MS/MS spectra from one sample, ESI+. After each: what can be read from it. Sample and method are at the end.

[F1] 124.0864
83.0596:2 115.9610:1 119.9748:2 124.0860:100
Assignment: Ion formula probably C6H10N3+. RT = 616 s

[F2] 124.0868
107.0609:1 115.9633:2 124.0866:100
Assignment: Mass differences fit NH3 to 107.0609. C6H10N3+; most likely C6H9N3 as [M+H]+. No structure assigned. RT = 621 s

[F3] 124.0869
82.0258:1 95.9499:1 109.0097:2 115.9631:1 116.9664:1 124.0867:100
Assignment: Ion formula probably C6H10N3+. This scan alone may not settle the call. RT = 609 s

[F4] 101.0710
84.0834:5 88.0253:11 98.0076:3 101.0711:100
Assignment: Ion formula probably C4H9N2O+. This scan alone may not settle the call. RT = 602 s

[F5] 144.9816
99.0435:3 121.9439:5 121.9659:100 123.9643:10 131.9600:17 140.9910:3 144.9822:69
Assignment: Reads as inorganic or metal-containing ion. Confidence 0.80. RT = 623 s

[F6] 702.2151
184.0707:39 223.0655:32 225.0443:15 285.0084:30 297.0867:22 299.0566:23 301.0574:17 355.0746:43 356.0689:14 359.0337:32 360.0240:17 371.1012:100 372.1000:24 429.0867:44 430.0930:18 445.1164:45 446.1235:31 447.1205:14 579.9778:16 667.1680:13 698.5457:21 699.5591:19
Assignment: Reads as siloxane background ion. This scan alone may not settle the call. Confidence 0.93. RT = 620 s

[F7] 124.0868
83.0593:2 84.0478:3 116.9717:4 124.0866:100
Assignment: Ion formula probably C6H10N3+. RT = 623 s

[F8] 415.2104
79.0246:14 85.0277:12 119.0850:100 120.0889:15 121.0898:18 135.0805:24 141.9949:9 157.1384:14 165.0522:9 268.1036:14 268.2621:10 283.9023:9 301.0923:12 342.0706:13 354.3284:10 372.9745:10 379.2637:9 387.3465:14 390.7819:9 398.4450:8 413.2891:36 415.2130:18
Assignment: Main product ions: 135.0805 C9H11O+, 119.0850 C9H11+, 85.0277 C4H5O2+. C24H31O6+; most likely C24H30O6 as [M+H]+. No structure assigned. RT = 615 s

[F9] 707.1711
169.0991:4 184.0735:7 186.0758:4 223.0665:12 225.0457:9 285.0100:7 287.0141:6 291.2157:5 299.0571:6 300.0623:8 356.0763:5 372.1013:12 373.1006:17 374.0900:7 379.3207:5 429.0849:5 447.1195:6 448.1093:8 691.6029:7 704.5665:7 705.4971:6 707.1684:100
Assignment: Ranked ion formulas (unconfirmed): C22H35N4O22+ (81% of fragment height). RT = 619 s

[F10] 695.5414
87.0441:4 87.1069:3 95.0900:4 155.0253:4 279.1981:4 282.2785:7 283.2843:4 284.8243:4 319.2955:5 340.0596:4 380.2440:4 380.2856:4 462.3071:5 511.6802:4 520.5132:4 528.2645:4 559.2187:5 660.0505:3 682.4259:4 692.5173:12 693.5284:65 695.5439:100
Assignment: Main product ions: 319.2955 C17H39N2O3+, 282.2785 C18H36NO+, 87.0441 C4H7O2+. Ion formula probably C36H75N2O10+. RT = 632 s

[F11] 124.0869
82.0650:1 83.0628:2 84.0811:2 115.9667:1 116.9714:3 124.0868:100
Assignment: Assigned ions: 84.0811 C5H10N+, 82.0650 C5H8N+. Ion formula probably C6H10N3+. RT = 625 s

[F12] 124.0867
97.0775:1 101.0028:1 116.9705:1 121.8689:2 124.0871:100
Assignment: C6H10N3+; most likely C6H9N3 as [M+H]+. No structure assigned. RT = 613 s

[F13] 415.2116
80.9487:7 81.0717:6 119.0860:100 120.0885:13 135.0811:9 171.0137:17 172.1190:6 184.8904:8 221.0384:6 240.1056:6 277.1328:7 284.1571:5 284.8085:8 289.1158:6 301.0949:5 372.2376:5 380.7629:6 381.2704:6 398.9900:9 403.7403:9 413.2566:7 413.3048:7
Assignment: Fragments: 135.0811 C9H11O+, 119.0860 C9H11+. C24H31O6+; most likely C24H30O6 as [M+H]+. No structure assigned. Confidence 0.80. RT = 614 s.
Ranked candidates for C24H30O6 [M+H]+: Austinoneol, C=C1C2(C)CC3=C(C)C4(C=CC(=O)OC4(C)C)CCC3(C)C1(C(=O)OC)C(=O)C2O: 0.15 | none of these: 0.85

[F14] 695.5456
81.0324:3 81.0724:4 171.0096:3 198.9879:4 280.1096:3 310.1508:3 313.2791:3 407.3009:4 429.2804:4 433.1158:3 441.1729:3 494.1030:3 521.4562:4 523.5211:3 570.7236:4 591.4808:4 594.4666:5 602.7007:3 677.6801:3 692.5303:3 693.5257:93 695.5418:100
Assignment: Ranked ion formulas (unconfirmed): C41H75O8+ (60% of fragment height). RT = 632 s

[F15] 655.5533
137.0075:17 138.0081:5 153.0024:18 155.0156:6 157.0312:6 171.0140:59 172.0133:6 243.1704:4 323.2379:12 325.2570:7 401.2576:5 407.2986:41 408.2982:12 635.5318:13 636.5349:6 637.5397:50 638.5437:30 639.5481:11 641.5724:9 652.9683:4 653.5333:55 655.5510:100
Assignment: Mass differences fit H2O to 637.5397. RT = 611 s

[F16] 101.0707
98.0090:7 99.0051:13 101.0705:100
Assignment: Ion formula probably C4H9N2O+. RT = 627 s

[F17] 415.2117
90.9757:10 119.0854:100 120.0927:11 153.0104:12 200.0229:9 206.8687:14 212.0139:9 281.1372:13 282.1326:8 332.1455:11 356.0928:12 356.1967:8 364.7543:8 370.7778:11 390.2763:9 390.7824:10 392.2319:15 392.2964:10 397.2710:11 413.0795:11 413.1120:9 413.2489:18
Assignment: Peaks explained: 281.1372 C15H21O5+, 119.0854 C9H11+. C24H31O6+; most likely C24H30O6 as [M+H]+. No structure assigned. RT = 613 s

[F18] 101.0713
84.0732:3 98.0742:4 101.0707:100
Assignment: Ion formula probably C4H9N2O+. This scan alone may not settle the call. RT = 604 s

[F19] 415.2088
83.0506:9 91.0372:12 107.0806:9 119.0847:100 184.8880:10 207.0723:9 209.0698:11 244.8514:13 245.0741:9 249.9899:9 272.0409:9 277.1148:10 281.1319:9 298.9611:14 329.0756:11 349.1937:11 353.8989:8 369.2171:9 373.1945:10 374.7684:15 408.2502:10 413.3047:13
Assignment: Main product ions: 373.1945 C20H30NaO5+, 119.0847 C9H11+. Ion formula probably C22H32NaO6+. Confidence 0.66. RT = 610 s

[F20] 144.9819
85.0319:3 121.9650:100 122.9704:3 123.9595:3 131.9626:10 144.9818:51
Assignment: Reads as inorganic or metal-containing ion. Confidence 0.80. RT = 622 s

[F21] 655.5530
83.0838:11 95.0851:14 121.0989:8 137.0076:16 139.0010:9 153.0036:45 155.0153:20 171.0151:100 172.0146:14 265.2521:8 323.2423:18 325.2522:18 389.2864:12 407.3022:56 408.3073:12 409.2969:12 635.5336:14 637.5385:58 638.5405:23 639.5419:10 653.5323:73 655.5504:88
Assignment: Mass differences fit H2O to 637.5385. Small ions: 95.0851 C7H11+. RT = 607 s

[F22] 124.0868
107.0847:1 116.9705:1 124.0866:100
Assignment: Ion formula probably C6H10N3+. This scan alone may not settle the call. RT = 627 s

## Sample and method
Instrument: maXis
Run type: blank
Title: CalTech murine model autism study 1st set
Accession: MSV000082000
